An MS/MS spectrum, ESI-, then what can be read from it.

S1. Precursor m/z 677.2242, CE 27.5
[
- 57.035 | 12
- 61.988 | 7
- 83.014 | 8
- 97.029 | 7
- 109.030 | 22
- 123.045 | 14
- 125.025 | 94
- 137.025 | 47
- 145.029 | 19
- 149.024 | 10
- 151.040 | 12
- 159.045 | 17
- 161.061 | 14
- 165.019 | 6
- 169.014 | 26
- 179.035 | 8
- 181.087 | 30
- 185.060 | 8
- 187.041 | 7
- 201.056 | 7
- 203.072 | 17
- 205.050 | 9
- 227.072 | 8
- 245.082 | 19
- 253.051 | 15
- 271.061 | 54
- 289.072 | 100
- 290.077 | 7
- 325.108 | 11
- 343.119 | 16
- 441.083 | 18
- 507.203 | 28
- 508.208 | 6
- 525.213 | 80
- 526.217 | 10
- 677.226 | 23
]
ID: Tentative composition C36H37O13-.
Annotated peaks: 57.035: C3H5O-; 83.014: C4H3O2-; 97.029: C5H5O2-; 109.030: C6H5O2-; 123.045: C7H7O2-; 125.025: C6H5O3-; 137.025: C7H5O3-; 145.029: C9H5O2-; 149.024: C8H5O3-; 151.040: C8H7O3-; 159.045: C10H7O2-; 161.061: C10H9O2-; 165.019: C8H5O4-; 169.014: C7H5O5-; 179.035: C9H7O4-; 181.087: C10H13O3-; 185.060: C12H9O2-; 187.041: C11H7O3-; 201.056: C12H9O3-; 203.072: C12H11O3-; 205.050: C11H9O4-; 227.072: C14H11O3-; 245.082: C14H13O4-; 253.051: C15H9O4-; 271.061: C15H11O5-; 289.072: C15H13O6-; 325.108: C19H17O5-; 343.119: C19H19O6-; 441.083: C22H17O10-; 507.203: C29H31O8-; 525.213: C29H33O9-; 677.226: C36H37O13- precursor

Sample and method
Organism listed for the study: Callistemon rigidus
MS platform: Q Exactive
Data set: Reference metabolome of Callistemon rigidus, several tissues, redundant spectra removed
